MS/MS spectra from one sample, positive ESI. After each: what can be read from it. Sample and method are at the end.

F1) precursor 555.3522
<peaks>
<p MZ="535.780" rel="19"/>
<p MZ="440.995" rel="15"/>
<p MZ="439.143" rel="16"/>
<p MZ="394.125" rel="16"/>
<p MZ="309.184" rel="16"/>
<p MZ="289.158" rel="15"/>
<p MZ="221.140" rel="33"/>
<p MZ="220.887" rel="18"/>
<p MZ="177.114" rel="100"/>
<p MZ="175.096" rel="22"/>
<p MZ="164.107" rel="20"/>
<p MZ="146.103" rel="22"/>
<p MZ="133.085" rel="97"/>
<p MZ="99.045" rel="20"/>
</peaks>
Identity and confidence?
Tentative composition C30H51O9+. Much of the strong signal is not assigned to this ion. Elutes at 226 s.

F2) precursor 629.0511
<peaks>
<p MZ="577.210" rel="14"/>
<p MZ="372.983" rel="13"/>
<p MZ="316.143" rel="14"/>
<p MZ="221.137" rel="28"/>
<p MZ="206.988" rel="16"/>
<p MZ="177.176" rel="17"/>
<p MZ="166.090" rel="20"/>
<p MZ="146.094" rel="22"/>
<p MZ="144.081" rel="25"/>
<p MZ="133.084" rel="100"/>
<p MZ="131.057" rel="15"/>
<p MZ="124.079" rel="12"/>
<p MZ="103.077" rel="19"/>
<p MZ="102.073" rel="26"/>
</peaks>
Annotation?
Small ions: 144.081 C10H10N+, 103.077 C5H11O2+. Elutes at 252 s.

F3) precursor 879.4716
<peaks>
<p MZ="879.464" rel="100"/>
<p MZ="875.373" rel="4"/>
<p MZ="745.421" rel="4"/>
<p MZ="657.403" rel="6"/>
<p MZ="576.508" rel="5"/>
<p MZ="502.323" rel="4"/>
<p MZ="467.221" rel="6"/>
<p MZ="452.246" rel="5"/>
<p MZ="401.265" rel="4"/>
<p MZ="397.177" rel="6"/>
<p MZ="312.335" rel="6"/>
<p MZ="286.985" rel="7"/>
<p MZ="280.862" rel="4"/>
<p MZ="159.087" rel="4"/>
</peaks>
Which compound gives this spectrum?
Tentative composition C44H72NaO16+. Estimated probability 0.60. Elutes at 443 s.
Fragment ions: 879.464 = precursor; 745.421 = C41H61O12+ (loss of C3H11NaO4); 286.985 = C4H8NaO13+

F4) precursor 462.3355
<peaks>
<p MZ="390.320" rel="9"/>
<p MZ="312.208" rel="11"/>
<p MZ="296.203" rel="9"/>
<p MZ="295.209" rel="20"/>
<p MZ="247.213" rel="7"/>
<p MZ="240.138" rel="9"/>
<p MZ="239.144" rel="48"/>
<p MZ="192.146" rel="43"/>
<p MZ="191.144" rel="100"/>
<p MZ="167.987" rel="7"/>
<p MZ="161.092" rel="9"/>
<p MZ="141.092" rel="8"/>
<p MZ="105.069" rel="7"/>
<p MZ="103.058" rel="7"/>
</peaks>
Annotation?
Ion C31H44NO2+, likely [M+NH4]+ of C31H40O2; structure open. This scan alone may not settle the call. Estimated probability 0.80. Elutes at 458 s.
Fragment ions: 296.203 = C20H26NO+ (loss of C11H18O); 240.138 = C16H18NO+; 239.144 = C17H19O+; 191.144 = C13H19O+; 141.092 = C8H13O2+; 105.069 = C8H9+

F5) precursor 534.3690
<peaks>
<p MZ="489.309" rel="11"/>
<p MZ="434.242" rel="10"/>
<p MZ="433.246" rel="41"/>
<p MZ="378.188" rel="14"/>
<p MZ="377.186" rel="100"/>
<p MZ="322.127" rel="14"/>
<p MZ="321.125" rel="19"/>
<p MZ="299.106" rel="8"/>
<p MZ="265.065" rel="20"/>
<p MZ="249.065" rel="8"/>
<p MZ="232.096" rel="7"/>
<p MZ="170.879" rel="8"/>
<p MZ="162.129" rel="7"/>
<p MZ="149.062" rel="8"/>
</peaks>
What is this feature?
Neutral losses: C2H7N to 489.309. Small ions: 162.129 C11H16N+. Elutes at 516 s.

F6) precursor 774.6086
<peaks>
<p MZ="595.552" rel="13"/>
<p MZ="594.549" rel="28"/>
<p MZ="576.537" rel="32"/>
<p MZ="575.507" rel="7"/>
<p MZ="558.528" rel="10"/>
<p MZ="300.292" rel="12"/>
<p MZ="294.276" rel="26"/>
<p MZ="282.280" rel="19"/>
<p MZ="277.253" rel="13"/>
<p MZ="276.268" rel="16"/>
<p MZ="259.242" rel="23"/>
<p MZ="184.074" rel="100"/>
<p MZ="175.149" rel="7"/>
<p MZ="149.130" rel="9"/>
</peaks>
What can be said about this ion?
Neutral losses: C6H12O6 to 594.549. Elutes at 517 s.

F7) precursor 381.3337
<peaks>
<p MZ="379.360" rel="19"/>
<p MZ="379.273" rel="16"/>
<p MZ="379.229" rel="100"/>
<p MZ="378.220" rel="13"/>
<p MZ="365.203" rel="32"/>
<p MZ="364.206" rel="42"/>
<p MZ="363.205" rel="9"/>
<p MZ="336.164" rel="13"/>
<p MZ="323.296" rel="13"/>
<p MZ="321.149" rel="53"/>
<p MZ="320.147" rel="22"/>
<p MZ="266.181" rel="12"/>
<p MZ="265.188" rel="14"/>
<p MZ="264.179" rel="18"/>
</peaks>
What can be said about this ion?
Unassigned. Elutes at 522 s.

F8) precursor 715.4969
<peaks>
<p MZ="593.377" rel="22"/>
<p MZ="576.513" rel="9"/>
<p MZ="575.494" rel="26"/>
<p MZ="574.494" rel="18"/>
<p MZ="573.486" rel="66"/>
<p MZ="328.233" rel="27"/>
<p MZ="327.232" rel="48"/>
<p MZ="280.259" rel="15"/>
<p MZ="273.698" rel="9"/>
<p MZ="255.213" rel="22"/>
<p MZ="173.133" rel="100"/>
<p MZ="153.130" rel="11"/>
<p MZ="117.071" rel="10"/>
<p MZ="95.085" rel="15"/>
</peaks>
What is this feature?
Small ions: 173.133 C13H17+. Elutes at 570 s.

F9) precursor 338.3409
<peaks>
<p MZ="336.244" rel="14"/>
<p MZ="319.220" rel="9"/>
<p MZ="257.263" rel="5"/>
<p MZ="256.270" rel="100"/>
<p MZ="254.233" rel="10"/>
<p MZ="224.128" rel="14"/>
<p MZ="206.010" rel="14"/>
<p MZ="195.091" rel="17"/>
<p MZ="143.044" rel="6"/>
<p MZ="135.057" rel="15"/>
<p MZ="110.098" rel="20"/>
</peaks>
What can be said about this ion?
Ion formula C22H44NO+; adduct and structure open. This scan alone may not settle the call. Much of the strong signal is not assigned to this ion. Elutes at 590 s.

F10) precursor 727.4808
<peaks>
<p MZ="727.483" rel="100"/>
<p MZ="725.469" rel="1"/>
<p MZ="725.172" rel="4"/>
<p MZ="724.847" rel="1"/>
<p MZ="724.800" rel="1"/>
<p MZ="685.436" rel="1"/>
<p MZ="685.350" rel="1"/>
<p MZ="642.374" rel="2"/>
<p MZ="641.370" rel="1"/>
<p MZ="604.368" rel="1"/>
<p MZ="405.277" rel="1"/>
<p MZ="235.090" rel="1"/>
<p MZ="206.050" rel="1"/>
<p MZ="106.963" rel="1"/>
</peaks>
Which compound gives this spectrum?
Neutral losses: C3H6 to 685.436. Elutes at 721 s.

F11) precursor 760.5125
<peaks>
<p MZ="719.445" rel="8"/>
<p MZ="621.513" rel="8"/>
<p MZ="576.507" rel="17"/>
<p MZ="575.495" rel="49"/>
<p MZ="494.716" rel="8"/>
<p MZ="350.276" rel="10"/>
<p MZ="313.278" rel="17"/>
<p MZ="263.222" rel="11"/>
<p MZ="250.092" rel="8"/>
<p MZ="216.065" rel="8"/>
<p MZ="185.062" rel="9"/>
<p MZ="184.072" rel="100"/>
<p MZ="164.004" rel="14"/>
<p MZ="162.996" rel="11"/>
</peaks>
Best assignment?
Likely the lipid PS 34:2 (C40H74NO10P, [M+H]+). Estimated probability 0.88. Elutes at 739 s.
Fragment ions: 621.513 = C38H69O6+ (loss of C2H6NO4P); 576.507 = C33H71NO4P+ (loss of C7H4O6); 263.222 = C14H31O4+; 250.092 = C9H16NO7+; 184.072 = C5H15NO4P+

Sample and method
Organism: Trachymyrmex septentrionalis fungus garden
MS platform: maXis
Sample: extract: dichloromethane-methanol 2:1; material: fungus garden; method: reverse phase C18, ESI positive, maXis Q-TOF; latitude and longitude as deposited: 33.08 N, 81.77 W
Data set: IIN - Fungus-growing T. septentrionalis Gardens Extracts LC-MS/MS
